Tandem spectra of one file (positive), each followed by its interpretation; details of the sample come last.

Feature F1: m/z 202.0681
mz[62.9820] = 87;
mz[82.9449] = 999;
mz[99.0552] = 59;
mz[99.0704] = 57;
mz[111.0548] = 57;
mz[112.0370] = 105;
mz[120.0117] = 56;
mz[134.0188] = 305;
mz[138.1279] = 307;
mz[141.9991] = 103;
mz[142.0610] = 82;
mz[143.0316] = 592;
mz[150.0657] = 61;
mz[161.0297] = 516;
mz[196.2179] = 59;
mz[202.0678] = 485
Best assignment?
Best ion formula, uncertain: C6H13NNaO5+. The call may need more than this one scan. Retention time: 37 s.

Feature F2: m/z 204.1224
mz[60.0447] = 43 [C2H6NO+];
mz[60.0810] = 150 [C3H10N+];
mz[84.0444] = 241 [C4H6NO+];
mz[85.0284] = 713 [C4H5O2+];
mz[98.0600] = 46 [C5H8NO+];
mz[114.0549] = 134 [C5H8NO2+ (C4H10O2 lost)];
mz[116.0704] = 80 [C5H10NO2+ (C4H8O2 lost)];
mz[126.0549] = 248 [C6H8NO2+ (C3H10O2 lost)];
mz[130.0499] = 289 [C5H8NO3+ (C4H10O lost)];
mz[138.0549] = 427 [C7H8NO2+ (C2H10O2 lost)];
mz[140.0706] = 102 [C7H10NO2+ (C2H8O2 lost)];
mz[142.0498] = 282 [C6H8NO3+ (C3H10O lost)];
mz[144.0655] = 164 [C6H10NO3+ (C3H8O lost)];
mz[145.0494] = 159 [C6H9O4+ (C3H9N lost)];
mz[158.0812] = 44 [C7H12NO3+ (C2H6O lost)];
mz[168.0653] = 131;
mz[186.0759] = 999;
mz[204.1225] = 420 [C9H18NO4+ (precursor)]
What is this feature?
Composition C9H18NO4+; not identified further. Retention time: 43 s.

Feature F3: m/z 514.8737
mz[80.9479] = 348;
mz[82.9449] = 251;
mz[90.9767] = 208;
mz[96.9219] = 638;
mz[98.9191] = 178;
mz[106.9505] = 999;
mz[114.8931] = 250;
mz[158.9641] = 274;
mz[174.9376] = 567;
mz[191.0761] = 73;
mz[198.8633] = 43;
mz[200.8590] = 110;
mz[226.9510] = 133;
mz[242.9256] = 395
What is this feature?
Likely inorganic or metal-containing ion. Retention time: 35 s.

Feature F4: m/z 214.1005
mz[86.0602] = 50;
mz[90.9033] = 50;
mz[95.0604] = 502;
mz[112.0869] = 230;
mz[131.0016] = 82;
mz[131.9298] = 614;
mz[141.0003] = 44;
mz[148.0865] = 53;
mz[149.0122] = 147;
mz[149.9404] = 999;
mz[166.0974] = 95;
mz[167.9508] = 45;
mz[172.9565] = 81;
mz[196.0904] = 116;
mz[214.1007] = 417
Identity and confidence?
Mass differences fit H2O to 196.0904. Low-mass fragments fit 166.0974 C8H12N3O+, 112.0869 C5H10N3+, 95.0604 C5H7N2+, 86.0602 C4H8NO+. Retention time: 123 s.

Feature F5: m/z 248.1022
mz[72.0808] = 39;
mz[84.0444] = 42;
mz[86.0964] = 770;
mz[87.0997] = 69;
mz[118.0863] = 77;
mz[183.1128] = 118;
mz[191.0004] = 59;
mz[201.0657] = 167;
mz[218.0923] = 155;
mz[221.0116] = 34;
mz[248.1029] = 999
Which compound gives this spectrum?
Candidate ion formulas, none certain: C12H14N3O3+ (65% of fragment height). Top candidate: [M+H]+ of C12H13N3O3. Assuming C12H14N3O3+: fragment formulas: 218.0923 C11H12N3O2+, 201.0657 C11H9N2O2+, 84.0444 C4H6NO+, 72.0808 C4H10N+. Mass differences fit CH2O to 218.0923. Retention time: 101 s.

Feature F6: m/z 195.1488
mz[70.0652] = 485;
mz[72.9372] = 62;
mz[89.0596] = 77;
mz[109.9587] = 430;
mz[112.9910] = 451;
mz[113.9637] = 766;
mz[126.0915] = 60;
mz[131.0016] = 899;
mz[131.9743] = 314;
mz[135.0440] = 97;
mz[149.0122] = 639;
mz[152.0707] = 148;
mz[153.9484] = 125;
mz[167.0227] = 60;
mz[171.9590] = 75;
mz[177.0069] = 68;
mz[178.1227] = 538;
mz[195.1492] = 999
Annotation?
Best ion formula, uncertain: C11H19N2O+. The call may need more than this one scan. Much of the strong signal is not assigned to this ion. Retention time: 161 s.

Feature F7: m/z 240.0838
mz[89.0596] = 25 [C4H9O2+];
mz[96.0443] = 42 [C5H6NO+];
mz[97.0284] = 31 [C5H5O2+];
mz[136.0757] = 251 [C8H10NO+];
mz[137.0795] = 46;
mz[140.0341] = 109 [C6H6NO3+];
mz[164.9853] = 44;
mz[165.0547] = 110 [C9H9O3+ (H6NNaO2 lost)];
mz[166.0585] = 18;
mz[178.9947] = 26;
mz[182.0810] = 159 [C9H12NO3+ (H3NaO2 lost)];
mz[183.0844] = 27;
mz[193.0972] = 61;
mz[194.0811] = 35;
mz[194.1004] = 17;
mz[222.0748] = 22;
mz[240.0841] = 999 [C9H15NNaO5+ (precursor)]
Annotation?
Ion C9H15NNaO5+, likely [M+Na]+ of C9H15NO5; structure open. Another ion of the same compound would help confirm this. Retention time: 124 s.

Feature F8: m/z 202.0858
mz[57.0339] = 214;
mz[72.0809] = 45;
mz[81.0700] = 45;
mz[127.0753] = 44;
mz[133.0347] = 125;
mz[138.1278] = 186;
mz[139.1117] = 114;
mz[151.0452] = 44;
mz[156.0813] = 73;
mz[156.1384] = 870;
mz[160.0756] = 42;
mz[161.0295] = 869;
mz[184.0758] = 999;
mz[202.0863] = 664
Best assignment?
Mass differences fit H2O to 184.0758. Low-mass fragments fit 156.0813 C11H10N+, 139.1117 C9H15O+, 57.0339 C3H5O+. Retention time: 160 s.

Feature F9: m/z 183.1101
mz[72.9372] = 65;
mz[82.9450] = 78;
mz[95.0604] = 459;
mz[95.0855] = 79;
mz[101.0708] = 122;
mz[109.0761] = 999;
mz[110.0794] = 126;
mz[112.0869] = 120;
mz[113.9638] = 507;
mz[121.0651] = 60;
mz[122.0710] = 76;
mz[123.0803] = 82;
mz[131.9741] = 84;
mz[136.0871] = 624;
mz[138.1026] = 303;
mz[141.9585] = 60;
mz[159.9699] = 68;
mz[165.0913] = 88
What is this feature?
Low-mass fragments fit 138.1026 C7H12N3+, 136.0871 C7H10N3+, 122.0710 C6H8N3+, 112.0869 C5H10N3+, 109.0761 C6H9N2+, 101.0708 C4H9N2O+. Retention time: 36 s.

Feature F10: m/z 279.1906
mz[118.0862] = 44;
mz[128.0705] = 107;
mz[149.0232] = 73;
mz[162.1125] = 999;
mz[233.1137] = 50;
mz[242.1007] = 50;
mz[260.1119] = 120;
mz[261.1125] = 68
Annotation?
Candidate ion formulas, none certain: C12H27N2O5+ (65% of fragment height). Low-mass fragments fit 162.1125 C7H16NO3+. Retention time: 40 s.

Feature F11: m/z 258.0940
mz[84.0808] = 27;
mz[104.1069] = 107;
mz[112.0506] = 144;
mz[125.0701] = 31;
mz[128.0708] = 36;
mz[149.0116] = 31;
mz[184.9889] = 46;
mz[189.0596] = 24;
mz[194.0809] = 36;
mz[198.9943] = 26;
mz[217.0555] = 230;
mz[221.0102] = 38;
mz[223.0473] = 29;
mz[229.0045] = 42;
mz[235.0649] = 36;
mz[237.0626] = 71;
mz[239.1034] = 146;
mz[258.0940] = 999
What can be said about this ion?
Composition C9H17NNaO6+; not identified further. Another ion of the same compound would help confirm this. Retention time: 94 s.

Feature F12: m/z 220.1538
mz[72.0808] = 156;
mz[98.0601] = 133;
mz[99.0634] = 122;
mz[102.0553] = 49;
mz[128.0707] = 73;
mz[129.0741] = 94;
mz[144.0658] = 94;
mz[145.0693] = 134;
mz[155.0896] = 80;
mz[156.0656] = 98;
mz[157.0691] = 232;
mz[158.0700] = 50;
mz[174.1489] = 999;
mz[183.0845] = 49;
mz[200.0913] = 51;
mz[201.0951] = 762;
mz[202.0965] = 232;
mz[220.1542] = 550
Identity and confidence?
Ion C10H22NO4+, likely [M+H]+ of C10H21NO4; structure open. Retention time: 127 s.

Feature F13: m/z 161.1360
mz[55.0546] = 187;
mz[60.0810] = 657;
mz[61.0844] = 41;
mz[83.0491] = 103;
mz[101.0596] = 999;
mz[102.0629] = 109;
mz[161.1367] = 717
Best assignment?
Composition C8H18NO2+; not identified further. The selected precursor is its M+1 isotope peak. Retention time: 43 s.

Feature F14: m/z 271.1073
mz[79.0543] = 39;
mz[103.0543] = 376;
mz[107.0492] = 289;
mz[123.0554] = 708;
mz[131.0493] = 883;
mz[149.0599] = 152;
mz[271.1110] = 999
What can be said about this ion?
Candidate ion formulas, none certain: C15H15N2O3+ (100% of fragment height). Top candidate: [M+H]+ of C15H14N2O3. Assuming C15H15N2O3+: main product ions: 149.0599 C9H9O2+, 131.0493 C9H7O+, 123.0554 C6H7N2O+, 107.0492 C7H7O+, 103.0543 C8H7+, 79.0543 C6H7+. Retention time: 165 s.

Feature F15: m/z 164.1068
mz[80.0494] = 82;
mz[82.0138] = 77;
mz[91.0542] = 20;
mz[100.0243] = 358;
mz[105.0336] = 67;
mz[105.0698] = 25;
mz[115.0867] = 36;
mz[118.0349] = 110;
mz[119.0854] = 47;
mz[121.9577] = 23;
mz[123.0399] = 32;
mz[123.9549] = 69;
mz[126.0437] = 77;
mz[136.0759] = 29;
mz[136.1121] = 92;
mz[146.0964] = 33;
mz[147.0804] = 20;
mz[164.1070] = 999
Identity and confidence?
Best ion formula, uncertain: C10H14NO+. Another ion of the same compound would help confirm this. Retention time: 143 s.

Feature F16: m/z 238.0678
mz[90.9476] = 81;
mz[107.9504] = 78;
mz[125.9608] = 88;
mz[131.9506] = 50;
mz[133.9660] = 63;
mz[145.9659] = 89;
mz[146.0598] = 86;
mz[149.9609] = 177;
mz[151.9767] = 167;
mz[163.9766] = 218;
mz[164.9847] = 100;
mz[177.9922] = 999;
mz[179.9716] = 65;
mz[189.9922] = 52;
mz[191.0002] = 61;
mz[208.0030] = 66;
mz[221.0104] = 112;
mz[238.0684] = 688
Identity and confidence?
Composition C9H13NNaO5+; not identified further. Another ion of the same compound would help confirm this. Much of the strong signal is not assigned to this ion. Retention time: 96 s.

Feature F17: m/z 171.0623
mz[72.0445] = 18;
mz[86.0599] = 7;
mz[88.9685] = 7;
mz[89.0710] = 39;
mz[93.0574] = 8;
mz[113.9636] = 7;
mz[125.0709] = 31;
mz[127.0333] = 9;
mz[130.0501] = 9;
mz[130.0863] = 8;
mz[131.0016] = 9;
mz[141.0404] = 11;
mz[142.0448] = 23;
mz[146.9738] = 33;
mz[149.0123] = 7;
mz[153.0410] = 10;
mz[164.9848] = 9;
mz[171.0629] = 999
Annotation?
Composition C6H12NaO4+; not identified further. Another ion of the same compound would help confirm this. Retention time: 56 s.

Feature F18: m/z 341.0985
mz[70.0653] = 46;
mz[86.0965] = 41;
mz[120.0446] = 58 [C7H6NO+];
mz[176.0568] = 251 [C7H6N5O+];
mz[269.1142] = 68 [C13H13N6O+ (C2O3 lost)];
mz[295.0938] = 446 [C14H11N6O2+ (CH2O2 lost)];
mz[299.0905] = 54;
mz[313.1040] = 999 [C14H13N6O3+ (CO lost)];
mz[341.0995] = 47 [C15H13N6O4+ (precursor)]
Which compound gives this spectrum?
[M+H]+ of C15H12N6O4; best candidate, uncertain: Nc1nc2ncc(CN(C=O)c3ccc(C(=O)O)cc3)nc2c(=O)[nH]1. Retention time: 164 s.
Structure candidates for C15H12N6O4 [M+H]+, most likely first: Nc1nc2ncc(CN(C=O)c3ccc(C(=O)O)cc3)nc2c(=O)[nH]1 (0.55); Nc1nc2ncc(CNc3ccc(C(=O)C(=O)O)cc3)nc2c(=O)[nH]1 (0.05); not listed (0.40)

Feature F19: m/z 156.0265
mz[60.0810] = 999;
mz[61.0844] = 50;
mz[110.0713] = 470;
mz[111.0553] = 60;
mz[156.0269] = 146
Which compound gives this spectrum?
Best ion formula, uncertain: C4H7NNaO4+. Another ion of the same compound would help confirm this. Much of the strong signal is not assigned to this ion. Retention time: 38 s.

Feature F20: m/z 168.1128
mz[57.0338] = 42 [C3H5O+];
mz[95.0603] = 999 [C5H7N2+ (C3H7NO lost)];
mz[105.9629] = 105;
mz[112.0869] = 363 [C5H10N3+ (C3H4O lost)];
mz[150.1025] = 385 [C8H12N3+ (H2O lost)];
mz[168.1131] = 870 [C8H14N3O+ (precursor)]
What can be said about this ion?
Tentatively N-[2-(1H-imidazol-5-yl)ethyl]propanamide, CCC(=O)NCCc1cnc[nH]1 or a related isomer (C8H13N3O, [M+H]+). The candidate was generated in silico. Likely class: Azoles. Retention time: 87 s.
Structure candidates for C8H13N3O [M+H]+, most likely first: N-[2-(1H-imidazol-5-yl)ethyl]propanamide, CCC(=O)NCCc1cnc[nH]1 (in silico) (0.69); not listed (0.31)

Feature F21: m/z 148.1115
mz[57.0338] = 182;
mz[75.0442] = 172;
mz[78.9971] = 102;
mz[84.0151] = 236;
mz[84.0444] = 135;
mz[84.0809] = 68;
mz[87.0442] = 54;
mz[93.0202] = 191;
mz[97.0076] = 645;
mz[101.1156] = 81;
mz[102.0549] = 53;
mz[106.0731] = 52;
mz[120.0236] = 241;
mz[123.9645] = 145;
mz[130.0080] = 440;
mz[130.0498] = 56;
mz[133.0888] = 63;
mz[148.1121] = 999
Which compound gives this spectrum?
Best ion formula, uncertain: C10H14N+. Another ion of the same compound would help confirm this. Much of the strong signal is not assigned to this ion. Retention time: 152 s.

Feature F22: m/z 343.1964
mz[70.0652] = 168 [C4H8N+];
mz[72.0808] = 100 [C4H10N+];
mz[84.0809] = 90 [C5H10N+];
mz[86.0964] = 999 [C5H12N+];
mz[110.0714] = 64 [C5H8N3+];
mz[116.0707] = 548 [C5H10NO2+];
mz[129.1022] = 79 [C6H13N2O+];
mz[148.1123] = 85 [C10H14N+];
mz[183.1127] = 298 [C9H15N2O2+];
mz[195.0764] = 95 [C9H11N2O3+];
mz[196.0605] = 194 [C9H10NO4+];
mz[200.1392] = 180 [C9H18N3O2+];
mz[211.1076] = 199 [C10H15N2O3+];
mz[213.0866] = 110 [C9H13N2O4+];
mz[228.1340] = 235 [C10H18N3O3+];
mz[230.1137] = 78 [C9H16N3O4+];
mz[268.1025] = 65;
mz[281.1498] = 106 [C14H21N2O4+ (CH6N2O lost)]
What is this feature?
Tentatively Leu-Asn-Pro, CC(C)CC(N)C(=O)NC(CC(N)=O)C(=O)N1CCCC1C(=O)O or a related isomer (C15H26N4O5, [M+H]+). Likely class: Polypeptides. Retention time: 145 s.
Structure candidates for C15H26N4O5 [M+H]+, most likely first: Leu-Asn-Pro, CC(C)CC(N)C(=O)NC(CC(N)=O)C(=O)N1CCCC1C(=O)O (0.51); Ile-Asn-Pro, CCC(C)C(N)C(=O)NC(CC(N)=O)C(=O)N1CCCC1C(=O)O (0.08); not listed (0.41)

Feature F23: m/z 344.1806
mz[70.0652] = 235 [C4H8N+];
mz[72.0809] = 112 [C4H10N+];
mz[84.0808] = 62 [C5H10N+];
mz[86.0965] = 434 [C5H12N+];
mz[116.0706] = 999 [C5H10NO2+];
mz[129.1023] = 52 [C6H13N2O+];
mz[136.0756] = 226 [C8H10NO+];
mz[183.1131] = 144 [C9H15N2O2+];
mz[201.1228] = 141 [C9H17N2O3+];
mz[229.1183] = 64 [C10H17N2O4+];
mz[231.0977] = 134 [C9H15N2O5+];
mz[270.1183] = 265
Annotation?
Tentatively Leu-Asp-Pro, CC(C)CC(N)C(=O)NC(CC(=O)O)C(=O)N1CCCC1C(=O)O or a related isomer (C15H25N3O6, [M+H]+). Likely class: Polypeptides. Retention time: 151 s.
Structure candidates for C15H25N3O6 [M+H]+, most likely first: Ile-Asp-Pro, CCC(C)C(N)C(=O)NC(CC(=O)O)C(=O)N1CCCC1C(=O)O (0.18); Leu-Asp-Pro, CC(C)CC(N)C(=O)NC(CC(=O)O)C(=O)N1CCCC1C(=O)O (0.17); not listed (0.65)

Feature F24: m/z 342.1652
mz[70.0652] = 999 [C4H8N+];
mz[72.0809] = 47 [C4H10N+];
mz[84.0809] = 49 [C5H10N+];
mz[116.0706] = 276 [C5H10NO2+];
mz[199.1077] = 822 [C9H15N2O3+];
mz[227.1025] = 657 [C10H15N2O4+];
mz[252.9899] = 51;
mz[342.1641] = 49 [C15H24N3O6+ (precursor)]
What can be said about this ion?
[M+H]+ of C15H23N3O6; probably Pro-Glu-Pro, O=C(O)CCC(NC(=O)C1CCCN1)C(=O)N1CCCC1C(=O)O or a near isomer. Retention time: 133 s.
Structure candidates for C15H23N3O6 [M+H]+, most likely first: Pro-Glu-Pro, O=C(O)CCC(NC(=O)C1CCCN1)C(=O)N1CCCC1C(=O)O (0.72); not listed (0.28)

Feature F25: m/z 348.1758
mz[72.0809] = 111 [C4H10N+];
mz[74.0600] = 583 [C3H8NO+];
mz[84.0444] = 152 [C4H6NO+];
mz[84.0808] = 96 [C5H10N+];
mz[86.0964] = 483 [C5H12N+];
mz[129.0657] = 405 [C5H9N2O2+];
mz[132.1020] = 352 [C6H14NO2+];
mz[145.0972] = 219 [C6H13N2O2+];
mz[171.0764] = 999 [C7H11N2O3+];
mz[173.0559] = 90 [C6H9N2O4+];
mz[189.0869] = 979 [C7H13N2O4+];
mz[190.0535] = 97;
mz[201.1233] = 188 [C9H17N2O3+];
mz[212.0919] = 94 [C10H14NO4+];
mz[217.0820] = 540 [C8H13N2O5+];
mz[229.1180] = 93 [C10H17N2O4+];
mz[247.1285] = 291 [C10H19N2O5+];
mz[287.1034] = 89
Annotation?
Tentatively Thr-Asp-Ile, CCC(C)C(NC(=O)C(CC(=O)O)NC(=O)C(N)C(C)O)C(=O)O or a related isomer (C14H25N3O7, [M+H]+). Retention time: 157 s.
Structure candidates for C14H25N3O7 [M+H]+, most likely first: Thr-Asp-Ile, CCC(C)C(NC(=O)C(CC(=O)O)NC(=O)C(N)C(C)O)C(=O)O (0.29); Thr-Asp-Leu, CC(C)CC(NC(=O)C(CC(=O)O)NC(=O)C(N)C(C)O)C(=O)O (0.10); not listed (0.61)

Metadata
Sample origin: Hyaena hyaena
MS platform: Q Exactive
Preparation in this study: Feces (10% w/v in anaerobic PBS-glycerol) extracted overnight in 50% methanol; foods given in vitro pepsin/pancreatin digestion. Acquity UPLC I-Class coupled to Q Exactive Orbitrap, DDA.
Method: LC-MS/MS, Q Exactive, DDA
Extract: 50% methanol
Material: feces
Project: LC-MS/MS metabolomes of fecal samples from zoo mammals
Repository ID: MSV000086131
